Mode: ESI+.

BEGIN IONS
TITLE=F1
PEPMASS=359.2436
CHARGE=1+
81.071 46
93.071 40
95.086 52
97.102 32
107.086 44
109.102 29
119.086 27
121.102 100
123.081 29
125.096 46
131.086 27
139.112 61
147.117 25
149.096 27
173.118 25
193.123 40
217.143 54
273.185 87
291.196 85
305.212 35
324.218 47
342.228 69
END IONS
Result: Likely formula C19H34O6 ([M+H]+, ion C19H35O6+). This scan alone may not settle the call. Estimated probability 0.86. tR 7.0 min.
Peaks: 305.212 C19H29O3+ (3 H2O lost); 291.196 C18H27O3+ (CH8O3 lost); 273.185 C18H25O2+ (CH10O4 lost); 217.143 C11H21O4+ (C8H14O2 lost); 193.123 C12H17O2+ (C7H18O4 lost); 173.118 C9H17O3+ (C10H18O3 lost); 149.096 C10H13O+; 147.117 C11H15+; 139.112 C9H15O+; 131.086 C10H11+; 125.096 C8H13O+; 123.081 C8H11O+; 121.102 C9H13+; 119.086 C9H11+; 109.102 C8H13+; 107.086 C8H11+; 97.102 C7H13+; 95.086 C7H11+; 93.071 C7H9+; 81.071 C6H9+

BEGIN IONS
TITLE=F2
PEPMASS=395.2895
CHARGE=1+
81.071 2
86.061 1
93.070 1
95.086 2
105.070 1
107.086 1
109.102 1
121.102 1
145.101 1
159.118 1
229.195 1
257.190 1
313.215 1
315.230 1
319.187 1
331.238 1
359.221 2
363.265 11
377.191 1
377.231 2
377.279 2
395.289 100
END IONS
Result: Ion formula probably C22H39N2O4+. Estimated probability 0.55. tR 7.0 min.
Peaks: 395.289 C22H39N2O4+ precursor; 377.279 C22H37N2O3+ (H2O lost); 363.265 C21H35N2O3+ (CH4O lost); 331.238 C20H31N2O2+ (C2H8O2 lost); 315.230 C16H31N2O4+ (C6H8 lost); 313.215 C16H29N2O4+ (C6H10 lost); 229.195 C17H25+ (C5H14N2O4 lost); 159.118 C12H15+; 145.101 C11H13+; 121.102 C9H13+; 109.102 C8H13+; 107.086 C8H11+; 105.070 C8H9+; 95.086 C7H11+; 93.070 C7H9+; 86.061 C4H8NO+; 81.071 C6H9+

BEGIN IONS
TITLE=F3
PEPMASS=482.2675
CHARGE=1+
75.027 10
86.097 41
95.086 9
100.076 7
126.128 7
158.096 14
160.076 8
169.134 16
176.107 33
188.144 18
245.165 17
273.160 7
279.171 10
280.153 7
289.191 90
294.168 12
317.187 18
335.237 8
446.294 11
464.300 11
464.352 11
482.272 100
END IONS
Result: Low-mass fragments fit 158.096 C11H12N+, 126.128 C8H16N+, 100.076 C5H10NO+, 95.086 C7H11+, 86.097 C5H12N+. Often a marker: 86.097 (leucine or isoleucine immonium); isomers are possible. tR 7.0 min.

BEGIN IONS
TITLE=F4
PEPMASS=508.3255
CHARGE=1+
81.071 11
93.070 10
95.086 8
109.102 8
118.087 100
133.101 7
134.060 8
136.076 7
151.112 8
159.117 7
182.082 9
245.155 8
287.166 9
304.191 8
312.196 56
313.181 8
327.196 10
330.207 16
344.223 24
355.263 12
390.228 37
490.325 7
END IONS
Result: Low-mass fragments fit 159.117 C12H15+, 133.101 C10H13+, 118.087 C5H12NO2+, 109.102 C8H13+, 95.086 C7H11+, 93.070 C7H9+, 81.071 C6H9+. tR 7.0 min.

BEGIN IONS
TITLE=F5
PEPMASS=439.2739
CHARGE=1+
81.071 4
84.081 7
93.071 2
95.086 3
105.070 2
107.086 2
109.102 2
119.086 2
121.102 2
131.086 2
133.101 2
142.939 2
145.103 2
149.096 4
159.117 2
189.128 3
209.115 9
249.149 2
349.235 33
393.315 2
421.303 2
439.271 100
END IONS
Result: Low-mass fragments fit 159.117 C12H15+, 133.101 C10H13+, 131.086 C10H11+, 121.102 C9H13+, 119.086 C9H11+, 109.102 C8H13+, 107.086 C8H11+, 105.070 C8H9+, 95.086 C7H11+, 93.071 C7H9+, 84.081 C5H10N+, 81.071 C6H9+. Often a marker: 84.081 (lysine or pipecolate immonium); isomers are possible. tR 7.0 min.

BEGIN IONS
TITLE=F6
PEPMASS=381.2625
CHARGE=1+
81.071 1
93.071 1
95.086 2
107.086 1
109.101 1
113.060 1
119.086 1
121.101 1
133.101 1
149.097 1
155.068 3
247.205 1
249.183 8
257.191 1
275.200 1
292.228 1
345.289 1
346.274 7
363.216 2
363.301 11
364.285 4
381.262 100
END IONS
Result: Low-mass fragments fit 149.097 C10H13O+, 133.101 C10H13+, 121.101 C9H13+, 119.086 C9H11+, 113.060 C6H9O2+, 109.101 C8H13+, 107.086 C8H11+, 95.086 C7H11+, 93.071 C7H9+, 81.071 C6H9+. tR 7.1 min.

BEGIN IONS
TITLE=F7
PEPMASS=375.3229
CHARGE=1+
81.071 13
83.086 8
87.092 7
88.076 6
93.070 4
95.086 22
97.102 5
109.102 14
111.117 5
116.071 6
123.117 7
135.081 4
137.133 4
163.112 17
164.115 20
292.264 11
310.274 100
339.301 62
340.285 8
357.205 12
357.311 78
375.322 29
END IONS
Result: Likely formula C20H42N2O4 ([M+H]+, ion C20H43N2O4+). Estimated probability 0.79. tR 7.1 min.
Peaks: 375.322 C20H43N2O4+ precursor; 357.311 C20H41N2O3+ (H2O lost); 340.285 C20H38NO3+ (H2O + NH3 lost); 339.301 C20H39N2O2+ (2 H2O lost); 310.274 C19H36NO2+ (CH7NO2 lost); 292.264 C19H34NO+ (CH9NO3 lost); 163.112 C11H15O+; 123.117 C9H15+; 116.071 C5H10NO2+; 111.117 C8H15+; 109.102 C8H13+; 97.102 C7H13+; 95.086 C7H11+; 93.070 C7H9+; 88.076 C4H10NO+; 87.092 C4H11N2+; 83.086 C6H11+; 81.071 C6H9+

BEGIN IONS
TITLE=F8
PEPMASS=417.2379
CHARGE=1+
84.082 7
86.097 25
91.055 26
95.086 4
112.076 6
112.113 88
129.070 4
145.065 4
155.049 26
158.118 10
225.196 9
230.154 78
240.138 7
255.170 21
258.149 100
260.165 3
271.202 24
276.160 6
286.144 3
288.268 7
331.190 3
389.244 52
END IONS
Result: Formula candidates: C23H33N2O5+ 0.70. Top candidate: [M+H]+ of C23H32N2O5. Under C23H33N2O5+: peaks explained: 389.244 C22H33N2O4+, 276.160 C16H22NO3+, 271.202 C14H27N2O3+, 258.149 C16H20NO2+, 255.170 C13H23N2O3+, 240.138 C16H18NO+, 230.154 C15H20NO+, 225.196 C13H25N2O+, 158.118 C8H16NO2+, 155.049 C11H7O+, 145.065 C10H9O+, 112.113 C7H14N+, 112.076 C6H10NO+, 95.086 C7H11+, 91.055 C7H7+, 86.097 C5H12N+, 84.082 C5H10N+. Losses from the precursor: CO to 389.244. tR 7.1 min.

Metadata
Organism or sample type: Mus musculus
Mass spectrometer: Q Exactive
Study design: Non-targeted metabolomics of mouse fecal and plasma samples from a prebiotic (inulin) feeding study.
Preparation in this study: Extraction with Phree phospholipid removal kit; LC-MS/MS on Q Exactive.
Sample metadata: extract: Phree phospholipid removal kit; treatment: inulin prebiotic; material: feces
Dataset: Plasma and Fecal Samples
